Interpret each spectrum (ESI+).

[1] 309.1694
57.0699 <421> [C4H9+]
67.0542 <572> [C5H7+]
69.0698 <854> [C5H9+]
71.0854 <567> [C5H11+]
81.0698 <944> [C6H9+]
83.0854 <571> [C6H11+]
95.0855 <999> [C7H11+]
97.0647 <539> [C6H9O+]
109.1010 <842> [C8H13+]
121.1009 <505>
123.0802 <755>
123.1165 <431>
279.2317 <959>
293.2107 <658>
Annotation: Ion formula probably C17H25O5+. The spectrum may be mixed. RT = 14.9 min Energy setting: 32.

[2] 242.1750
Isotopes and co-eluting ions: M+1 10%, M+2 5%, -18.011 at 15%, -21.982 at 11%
67.0541 <602> [C5H7+]
69.0699 <548> [C5H9+]
79.0542 <381> [C6H7+]
81.0699 <554> [C6H9+]
93.0699 <422> [C7H9+]
95.0492 <372> [C6H7O+]
95.0854 <999> [C7H11+]
107.0851 <410> [C8H11+]
109.1010 <500> [C8H13+]
119.0853 <454> [C9H11+]
123.0801 <395>
189.1274 <372> [C13H17O+]
207.1374 <940> [C13H19O2+]
225.1124 <373>
Annotation: Ion C13H24NO3+, likely [M+NH4]+ of C13H20O3; structure open. RT = 14.9 min Energy setting: 32.

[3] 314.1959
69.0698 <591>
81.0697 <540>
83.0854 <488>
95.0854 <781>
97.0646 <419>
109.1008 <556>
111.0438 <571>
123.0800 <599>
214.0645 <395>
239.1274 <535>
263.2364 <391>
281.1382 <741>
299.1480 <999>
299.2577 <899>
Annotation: Fragments with one fitting formula: 109.1008 C8H13+, 95.0854 C7H11+, 83.0854 C6H11+, 81.0697 C6H9+, 69.0698 C5H9+. The spectrum may be mixed. RT = 14.6 min Energy setting: 32.

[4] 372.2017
95.0853 <442> [C7H11+]
97.0645 <743> [C6H9O+]
101.0596 <386> [C5H9O2+]
109.0647 <721> [C7H9O+]
111.0438 <436> [C6H7O2+]
111.0801 <517> [C7H11O+]
113.0595 <568> [C6H9O2+]
123.0804 <841>
125.0592 <372> [C7H9O2+]
169.0853 <999> [C9H13O3+]
217.2454 <344>
297.1696 <455> [C16H25O5+]
339.1804 <679>
357.1904 <603>
Annotation: Ion formula probably C18H30NO7+. The spectrum may be mixed. RT = 12.6 min Energy setting: 32.

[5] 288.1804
69.0699 <564> [C5H9+]
81.0697 <660> [C6H9+]
83.0855 <434> [C6H11+]
95.0854 <778> [C7H11+]
97.0649 <659> [C6H9O+]
99.0437 <571> [C5H7O2+]
109.1009 <633> [C8H13+]
111.0804 <475> [C7H11O+]
113.0593 <471> [C6H9O2+]
121.1010 <438>
123.0801 <699>
217.1951 <457>
235.2055 <586>
271.2251 <999>
Annotation: Ion formula probably C14H26NO5+. The spectrum may be mixed. RT = 14.9 min Energy setting: 32.

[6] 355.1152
59.0493 <237> [C3H7O+]
69.0699 <368> [C5H9+]
83.0853 <257> [C6H11+]
95.0856 <433> [C7H11+]
97.0647 <287> [C6H9O+]
97.1012 <222> [C7H13+]
103.0753 <451> [C5H11O2+]
109.0643 <207> [C7H9O+]
109.1011 <419> [C8H13+]
111.0439 <244> [C6H7O2+]
121.1012 <363>
123.0803 <500>
123.1164 <249>
355.1153 <999> [C15H24KO7+ precursor]
Annotation: Ion C15H24KO7+, likely [M+K]+ of C15H24O7; structure open. Another ion of the same compound would help confirm this. The spectrum may be mixed. RT = 14.3 min Energy setting: 32.

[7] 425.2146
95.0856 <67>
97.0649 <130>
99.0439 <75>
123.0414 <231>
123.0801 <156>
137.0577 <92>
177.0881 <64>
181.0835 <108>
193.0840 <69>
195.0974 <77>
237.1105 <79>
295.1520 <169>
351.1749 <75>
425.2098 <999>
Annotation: Fragments with one fitting formula: 95.0856 C7H11+. Candidate ion formulas, none certain: C20H34NaO8+, score 0.16. The spectrum may be mixed. RT = 13.4 min Energy setting: 32.

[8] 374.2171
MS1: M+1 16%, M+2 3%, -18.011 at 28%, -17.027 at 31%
95.0853 <332> [C7H11+]
97.0647 <846> [C6H9O+]
99.0439 <999> [C5H7O2+]
101.0597 <493> [C5H9O2+]
109.0647 <291> [C7H9O+]
111.0802 <292> [C7H11O+]
113.0593 <519> [C6H9O2+]
115.0750 <443> [C6H11O2+]
123.0802 <586>
153.0905 <213> [C9H13O2+]
157.0856 <409> [C8H13O3+]
169.0859 <259> [C9H13O3+]
341.1954 <453>
359.2108 <219>
Annotation: Ion C18H32NO7+, likely [M+NH4]+ of C18H28O7; structure open. RT = 12.6 min Energy setting: 32.

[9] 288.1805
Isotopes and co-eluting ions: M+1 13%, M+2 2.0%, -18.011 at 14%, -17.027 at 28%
95.0854 <342> [C7H11+]
97.0648 <848> [C6H9O+]
99.0439 <999> [C5H7O2+]
101.0594 <465> [C5H9O2+]
109.1010 <336> [C8H13+]
111.0803 <862> [C7H11O+]
113.0595 <754> [C6H9O2+]
115.0751 <298> [C6H11O2+]
123.0800 <711>
169.1221 <481> [C10H17O2+]
253.1431 <478> [C14H21O4+]
253.1800 <357>
271.1535 <470> [C14H23O5+]
271.1891 <292>
Annotation: Ion C14H26NO5+, likely [M+NH4]+ of C14H22O5; structure open. RT = 13.5 min Energy setting: 32.

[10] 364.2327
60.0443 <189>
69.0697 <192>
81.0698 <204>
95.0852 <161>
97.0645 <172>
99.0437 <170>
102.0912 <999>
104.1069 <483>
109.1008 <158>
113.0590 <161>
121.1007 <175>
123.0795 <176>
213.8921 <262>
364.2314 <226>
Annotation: Candidate ion formulas, none certain: C17H34NO7+, score 0.68. Under C17H34NO7+: main product ions: 113.0590 C6H9O2+, 109.1008 C8H13+, 99.0437 C5H7O2+, 97.0645 C6H9O+, 95.0852 C7H11+, 81.0698 C6H9+, 69.0697 C5H9+. The spectrum may be mixed. RT = 14.8 min Energy setting: 32.

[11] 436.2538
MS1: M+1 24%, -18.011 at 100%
57.0337 <232> [C3H5O+]
59.0493 <230> [C3H7O+]
71.0492 <210> [C4H7O+]
95.0854 <220> [C7H11+]
97.0646 <839> [C6H9O+]
99.0439 <999> [C5H7O2+]
101.0596 <421> [C5H9O2+]
111.0801 <218> [C7H11O+]
113.0596 <461> [C6H9O2+]
115.0753 <288> [C6H11O2+]
123.0803 <316>
157.0856 <290> [C8H13O3+]
300.9790 <299>
436.2526 <627> [C20H38NO9+ precursor]
Annotation: Ion C20H38NO9+, likely [M+NH4]+ of C20H34O9; structure open. RT = 14.5 min Energy setting: 32.

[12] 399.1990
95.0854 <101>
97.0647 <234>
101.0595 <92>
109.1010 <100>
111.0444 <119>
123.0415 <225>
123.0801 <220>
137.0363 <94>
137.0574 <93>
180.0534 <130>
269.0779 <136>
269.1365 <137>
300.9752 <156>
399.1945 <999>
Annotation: Fragments with one fitting formula: 111.0444 C6H7O2+, 109.1010 C8H13+, 95.0854 C7H11+. The spectrum may be mixed. RT = 13.6 min Energy setting: 32.

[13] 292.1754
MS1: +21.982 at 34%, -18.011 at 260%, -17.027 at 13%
59.0491 <305> [C3H7O+]
97.0646 <709> [C6H9O+]
99.0803 <234> [C6H11O+]
101.0592 <330> [C5H9O2+]
109.0645 <631> [C7H9O+]
113.0592 <256> [C6H9O2+]
115.0752 <855> [C6H11O2+]
123.0801 <348>
125.0594 <272> [C7H9O2+]
131.0697 <483> [C6H11O3+]
169.0854 <999>
239.1273 <229> [C13H19O4+]
257.1383 <293> [C13H21O5+]
275.1474 <278> [C13H23O6+]
Annotation: Ion C13H26NO6+, likely [M+NH4]+ of C13H22O6; structure open. RT = 14.4 min Energy setting: 32.

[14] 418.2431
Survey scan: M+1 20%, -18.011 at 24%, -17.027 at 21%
57.0336 <288> [C3H5O+]
93.0700 <252> [C7H9+]
95.0854 <279> [C7H11+]
97.0646 <955> [C6H9O+]
99.0439 <999> [C5H7O2+]
99.0803 <269> [C6H11O+]
109.0646 <328> [C7H9O+]
111.0803 <423> [C7H11O+]
113.0596 <662> [C6H9O2+]
115.0751 <263> [C6H11O2+]
121.1008 <249>
123.0802 <718>
341.1958 <300> [C18H29O6+]
418.2463 <547> [C20H36NO8+ precursor]
Annotation: Ion formula probably C20H36NO8+. RT = 14.0 min Energy setting: 32.

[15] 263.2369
67.0542 <314> [C5H7+]
81.0698 <436> [C6H9+]
93.0698 <181> [C7H9+]
95.0854 <364> [C7H11+]
105.0697 <151> [C8H9+]
107.0853 <139> [C8H11+]
109.1010 <256> [C8H13+]
119.0852 <147> [C9H11+]
121.1008 <182>
123.1166 <139>
133.1009 <191> [C10H13+]
147.1167 <141> [C11H15+]
245.2261 <436> [C18H29+]
263.2359 <999> [C18H31O+ precursor]
Annotation: The ion is C18H31O+. The spectrum may be mixed. RT = 15.0 min Energy setting: 32.

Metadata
Source: Mus musculus
Mass spectrometer: Thermo Q Exactive HF hybrid Orbitrap
Material: liver
Medium: standard chow diet
Study: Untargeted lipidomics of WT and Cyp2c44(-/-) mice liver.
